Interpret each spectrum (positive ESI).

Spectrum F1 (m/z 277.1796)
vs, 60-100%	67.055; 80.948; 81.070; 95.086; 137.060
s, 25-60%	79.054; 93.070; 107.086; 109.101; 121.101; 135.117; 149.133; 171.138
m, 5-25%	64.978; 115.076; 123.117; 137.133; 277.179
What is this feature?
Tentative composition C17H25O3+. This scan alone may not settle the call. Estimated probability 0.89. RT 266 s.
Annotated peaks: 277.179 C17H25O3+ precursor; 171.138 C10H19O2+; 149.133 C11H17+; 137.133 C10H17+; 137.060 C8H9O2+; 135.117 C10H15+; 123.117 C9H15+; 121.101 C9H13+; 115.076 C6H11O2+; 109.101 C8H13+; 107.086 C8H11+; 95.086 C7H11+; 93.070 C7H9+; 81.070 C6H9+; 79.054 C6H7+; 67.055 C5H7+

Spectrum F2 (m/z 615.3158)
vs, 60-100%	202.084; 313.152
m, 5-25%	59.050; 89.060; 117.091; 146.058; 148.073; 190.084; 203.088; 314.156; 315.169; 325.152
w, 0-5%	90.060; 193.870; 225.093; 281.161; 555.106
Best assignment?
[M+Na]+ of C33H44N4O6; best candidate, uncertain: Urobilinogen, CCC1=C(C)C(Cc2[nH]c(Cc3[nH]c(CC4NC(=O)C(C)=C4CC)c(C)c3CCC(=O)O)c(CCC(=O)O)c2C)NC1=O. Class: Tetrapyrroles and derivatives. Estimated probability 0.55. RT 266 s.
Chance of each structure for C33H44N4O6 [M+Na]+: Urobilinogen, CCC1=C(C)C(Cc2[nH]c(Cc3[nH]c(CC4NC(=O)C(C)=C4CC)c(C)c3CCC(=O)O)c(CCC(=O)O)c2C)NC1=O 0.55; CCC1=C(C)C(Cc2[nH]c(Cc3[nH]c(CC4NC(=O)C(CC)=C4C)c(C)c3CCC(=O)O)c(CCC(=O)O)c2C)NC1=O 0.16; not listed 0.29
Annotated peaks: 315.169 C16H24N2NaO3+; 313.152 C16H22N2NaO3+; 281.161 C13H21N4O3+; 202.084 C10H13NNaO2+; 190.084 C9H13NNaO2+; 148.073 C7H11NNaO+; 146.058 C7H9NNaO+; 117.091 C6H13O2+; 59.050 C3H7O+

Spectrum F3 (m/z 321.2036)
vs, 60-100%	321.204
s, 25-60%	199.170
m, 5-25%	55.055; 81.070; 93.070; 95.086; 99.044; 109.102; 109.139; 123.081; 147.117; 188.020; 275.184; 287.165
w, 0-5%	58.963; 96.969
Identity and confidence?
Tentative composition C17H30NaO4+. This ion alone may not settle the call. Estimated probability 0.81. RT 267 s.
Annotated peaks: 321.204 C17H30NaO4+ precursor; 199.170 C12H23O2+; 147.117 C11H15+; 123.081 C8H11O+; 109.102 C8H13+; 99.044 C5H7O2+; 95.086 C7H11+; 93.070 C7H9+; 81.070 C6H9+; 55.055 C4H7+

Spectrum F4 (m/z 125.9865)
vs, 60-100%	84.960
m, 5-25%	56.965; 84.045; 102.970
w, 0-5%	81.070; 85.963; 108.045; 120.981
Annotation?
Likely calcium adduct ion: CaC3H4NO2+. Estimated probability 0.65. RT 267 s.

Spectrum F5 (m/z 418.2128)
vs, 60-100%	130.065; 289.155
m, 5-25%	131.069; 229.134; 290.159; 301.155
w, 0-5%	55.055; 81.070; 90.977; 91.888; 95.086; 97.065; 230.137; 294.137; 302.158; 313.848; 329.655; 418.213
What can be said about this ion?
Ion C25H28N3O3+, likely [M+H]+ of C25H27N3O3; structure open. Estimated probability 0.88. RT 268 s.
Annotated peaks: 418.213 C25H28N3O3+ precursor; 301.155 C17H21N2O3+; 289.155 C16H21N2O3+; 229.134 C14H17N2O+; 130.065 C9H8N+

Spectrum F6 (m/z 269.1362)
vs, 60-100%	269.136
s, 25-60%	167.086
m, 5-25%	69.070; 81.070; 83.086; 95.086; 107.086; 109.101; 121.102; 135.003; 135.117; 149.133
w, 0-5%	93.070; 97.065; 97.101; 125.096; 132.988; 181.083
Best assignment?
Tentative composition C12H22NaO5+. Estimated probability 0.59. RT 268 s.
Annotated peaks: 269.136 C12H22NaO5+ precursor; 181.083 C8H14NaO3+ loss of C4H8O2; 149.133 C11H17+; 135.117 C10H15+; 125.096 C8H13O+; 121.102 C9H13+; 109.101 C8H13+; 107.086 C8H11+; 97.101 C7H13+; 97.065 C6H9O+; 95.086 C7H11+; 93.070 C7H9+; 83.086 C6H11+; 81.070 C6H9+; 69.070 C5H9+

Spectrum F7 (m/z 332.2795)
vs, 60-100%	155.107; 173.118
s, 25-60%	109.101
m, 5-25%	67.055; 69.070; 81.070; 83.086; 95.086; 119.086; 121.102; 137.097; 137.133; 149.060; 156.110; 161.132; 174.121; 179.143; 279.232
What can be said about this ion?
Ion C18H38NO4+, likely [M+NH4]+ of C18H34O4; structure open. Class: Fatty Acyls. Estimated probability 0.86. RT 271 s.
Annotated peaks: 279.232 C18H31O2+ loss of 2 H2O + NH3; 179.143 C12H19O+; 173.118 C9H17O3+; 161.132 C12H17+; 155.107 C9H15O2+; 137.133 C10H17+; 137.097 C9H13O+; 121.102 C9H13+; 119.086 C9H11+; 109.101 C8H13+; 95.086 C7H11+; 83.086 C6H11+; 81.070 C6H9+; 69.070 C5H9+; 67.055 C5H7+

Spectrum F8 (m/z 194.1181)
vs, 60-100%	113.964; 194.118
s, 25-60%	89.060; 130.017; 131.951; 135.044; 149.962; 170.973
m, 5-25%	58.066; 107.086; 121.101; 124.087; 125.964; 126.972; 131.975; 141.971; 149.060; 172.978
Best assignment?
Tentative composition C11H16NO2+. This scan alone may not settle the call. RT 271 s.

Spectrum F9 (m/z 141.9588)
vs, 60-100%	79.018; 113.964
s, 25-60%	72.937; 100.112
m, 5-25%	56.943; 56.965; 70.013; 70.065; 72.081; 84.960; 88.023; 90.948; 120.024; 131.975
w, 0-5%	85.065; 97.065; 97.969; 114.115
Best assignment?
Likely iron adduct ion: FeC3H4NO2+. Estimated probability 0.97. RT 274 s.

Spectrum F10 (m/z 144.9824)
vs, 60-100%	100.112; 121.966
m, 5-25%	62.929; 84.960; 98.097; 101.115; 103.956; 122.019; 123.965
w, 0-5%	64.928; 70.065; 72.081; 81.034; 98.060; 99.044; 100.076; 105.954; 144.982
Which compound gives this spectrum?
Likely inorganic or metal-containing ion. This scan alone may not settle the call. Estimated probability 0.78. RT 274 s.

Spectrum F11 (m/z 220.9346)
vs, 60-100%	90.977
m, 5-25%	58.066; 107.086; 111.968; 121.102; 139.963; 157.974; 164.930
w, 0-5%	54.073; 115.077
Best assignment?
Likely inorganic or metal-containing ion. Estimated probability 0.80. RT 274 s.

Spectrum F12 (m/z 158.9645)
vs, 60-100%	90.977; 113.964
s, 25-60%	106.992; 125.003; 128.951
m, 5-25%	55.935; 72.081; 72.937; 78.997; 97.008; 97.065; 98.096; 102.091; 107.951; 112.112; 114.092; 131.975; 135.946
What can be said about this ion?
Likely inorganic or metal-containing ion. This scan alone may not settle the call. Estimated probability 0.78. RT 275 s.

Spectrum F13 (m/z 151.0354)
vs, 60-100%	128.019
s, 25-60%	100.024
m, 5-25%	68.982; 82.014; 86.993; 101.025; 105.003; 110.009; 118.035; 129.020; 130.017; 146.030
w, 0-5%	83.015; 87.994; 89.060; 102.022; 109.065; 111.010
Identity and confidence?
Likely magnesium adduct ion: MgC5H7N2O2+. Estimated probability 0.79. RT 276 s.

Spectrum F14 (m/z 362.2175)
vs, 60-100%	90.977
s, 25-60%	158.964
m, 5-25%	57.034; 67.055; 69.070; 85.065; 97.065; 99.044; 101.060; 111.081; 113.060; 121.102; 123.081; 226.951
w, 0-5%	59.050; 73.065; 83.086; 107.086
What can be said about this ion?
Ion formula C17H32NO7+; adduct and structure open. This scan alone may not settle the call. Some main peaks are unassigned, so the spectrum may be mixed. RT 278 s.

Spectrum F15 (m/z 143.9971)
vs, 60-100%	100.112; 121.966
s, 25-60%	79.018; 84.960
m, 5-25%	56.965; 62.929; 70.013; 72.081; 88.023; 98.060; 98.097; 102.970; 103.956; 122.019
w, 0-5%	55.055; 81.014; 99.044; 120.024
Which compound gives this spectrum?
Small ions: 79.018 C5H3O+. No formula scored well. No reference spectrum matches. RT 279 s.

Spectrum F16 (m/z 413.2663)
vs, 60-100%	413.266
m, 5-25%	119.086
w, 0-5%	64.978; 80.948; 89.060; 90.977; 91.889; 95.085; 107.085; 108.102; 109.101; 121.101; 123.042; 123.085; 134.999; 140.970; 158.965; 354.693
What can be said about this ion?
Tentative composition C24H38NaO4+. RT 279 s.

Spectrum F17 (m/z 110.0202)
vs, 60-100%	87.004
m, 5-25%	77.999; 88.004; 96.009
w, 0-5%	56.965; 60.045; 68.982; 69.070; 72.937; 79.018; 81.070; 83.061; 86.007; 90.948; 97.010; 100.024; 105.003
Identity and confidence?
Likely magnesium adduct ion: MgC2H4N3O+. This scan alone may not settle the call. Estimated probability 0.89. RT 281 s.

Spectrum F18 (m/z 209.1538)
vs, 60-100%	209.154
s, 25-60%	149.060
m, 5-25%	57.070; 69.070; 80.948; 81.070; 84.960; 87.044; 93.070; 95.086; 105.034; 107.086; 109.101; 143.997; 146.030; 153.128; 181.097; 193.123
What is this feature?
Small ions: 153.128 C10H17O+, 109.101 C8H13+, 107.086 C8H11+, 95.086 C7H11+, 93.070 C7H9+, 87.044 C4H7O2+, 81.070 C6H9+, 69.070 C5H9+, 57.070 C4H9+. No formula scored well. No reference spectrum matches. RT 282 s.

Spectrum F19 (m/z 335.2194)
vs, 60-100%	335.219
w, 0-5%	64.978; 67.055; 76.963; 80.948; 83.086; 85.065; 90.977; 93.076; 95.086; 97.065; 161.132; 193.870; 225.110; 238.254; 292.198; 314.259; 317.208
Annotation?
Tentative composition C18H32NaO4+. RT 283 s.

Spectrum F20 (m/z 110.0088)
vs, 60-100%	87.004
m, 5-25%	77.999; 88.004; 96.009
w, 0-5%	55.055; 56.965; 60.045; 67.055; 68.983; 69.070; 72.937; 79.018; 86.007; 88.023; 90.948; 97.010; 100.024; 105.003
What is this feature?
Likely magnesium adduct ion: MgC3H4NO2+. Estimated probability 0.94. RT 284 s.

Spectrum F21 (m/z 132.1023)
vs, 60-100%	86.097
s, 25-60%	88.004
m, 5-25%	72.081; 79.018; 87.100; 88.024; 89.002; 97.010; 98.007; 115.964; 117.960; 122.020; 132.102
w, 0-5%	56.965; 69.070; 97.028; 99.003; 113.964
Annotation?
[M+H]+ of C6H13NO2; a weak lead is Leucine, CC(C)CC(N)C(=O)O or something close to it. Estimated probability 0.66. RT 285 s.
Chance of each structure for C6H13NO2 [M+H]+: Leucine, CC(C)CC(N)C(=O)O 0.66; Isoleucine, CCC(C)C(N)C(=O)O 0.08; not listed 0.26
Annotated peaks: 132.102 C6H14NO2+ precursor; 86.097 C5H12N+ loss of CH2O2; 72.081 C4H10N+ loss of C2H4O2

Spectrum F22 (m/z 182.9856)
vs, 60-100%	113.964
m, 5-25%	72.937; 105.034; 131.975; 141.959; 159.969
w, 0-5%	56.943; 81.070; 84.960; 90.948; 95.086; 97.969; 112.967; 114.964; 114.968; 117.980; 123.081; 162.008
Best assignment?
Likely inorganic or metal-containing ion. Estimated probability 0.80. RT 286 s.

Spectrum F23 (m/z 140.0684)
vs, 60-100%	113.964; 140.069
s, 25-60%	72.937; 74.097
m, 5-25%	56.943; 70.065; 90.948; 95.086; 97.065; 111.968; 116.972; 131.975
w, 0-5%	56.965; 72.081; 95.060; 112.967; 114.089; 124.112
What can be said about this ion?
Small ions: 72.081 C4H10N+, 70.065 C4H8N+. No formula scored well. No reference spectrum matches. RT 287 s.

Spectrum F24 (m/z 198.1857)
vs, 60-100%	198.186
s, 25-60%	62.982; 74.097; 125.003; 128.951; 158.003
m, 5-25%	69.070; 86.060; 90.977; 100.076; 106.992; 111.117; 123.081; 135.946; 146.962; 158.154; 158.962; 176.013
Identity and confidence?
Ion formula C12H24NO+; adduct and structure open. This scan alone may not settle the call. Some main peaks are unassigned, so the spectrum may be mixed. RT 288 s.

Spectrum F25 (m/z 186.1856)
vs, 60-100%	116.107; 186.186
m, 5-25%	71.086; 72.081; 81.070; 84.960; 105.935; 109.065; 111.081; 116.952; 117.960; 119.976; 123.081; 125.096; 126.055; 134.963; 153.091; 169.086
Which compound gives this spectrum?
Ion C11H24NO+, likely [M+H]+ of C11H23NO; structure open. RT 291 s.

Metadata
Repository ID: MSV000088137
